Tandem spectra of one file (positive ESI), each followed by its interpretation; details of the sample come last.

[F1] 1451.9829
{274.9687|100 C3H10NaO9P2+, 575.5025|35, 603.5333|33, 576.5059|16, 604.5370|15, 256.9584|12 C3H8NaO8P2+, 265.2523|7 C18H33O+, 577.5162|7, 601.5184|6, 95.0851|4 C7H11+, 176.9921|4, 195.0027|4, 602.5209|3, 275.9721|3, 135.1166|3, 121.1010|3, 109.1008|3, 578.5209|3}
Call: C79H146NaO17P2+; most likely C79H146O17P2 as [M+Na]+. No structure assigned. Likely class: Glycerophospholipids. Retention time: 66.6 min.

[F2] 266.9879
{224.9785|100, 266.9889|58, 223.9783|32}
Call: Likely inorganic or metal-containing ion. Retention time: 66.7 min.

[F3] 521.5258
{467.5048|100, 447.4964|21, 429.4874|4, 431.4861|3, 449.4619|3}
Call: Likely inorganic or metal-containing ion. This scan alone may not settle the call. Retention time: 66.8 min.

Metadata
Organism or sample type: Homo sapiens
Mass spectrometer: LTQ Orbitrap Velos
Study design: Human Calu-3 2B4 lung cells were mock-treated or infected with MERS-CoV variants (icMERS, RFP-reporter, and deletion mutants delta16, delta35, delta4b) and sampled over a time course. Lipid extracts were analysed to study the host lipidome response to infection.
Method: lipidomics, positive mode
Time: 7 hours
Material: Calu-3 2B4 cells
Treatment: MERS-CoV expressing RFP infection
Title: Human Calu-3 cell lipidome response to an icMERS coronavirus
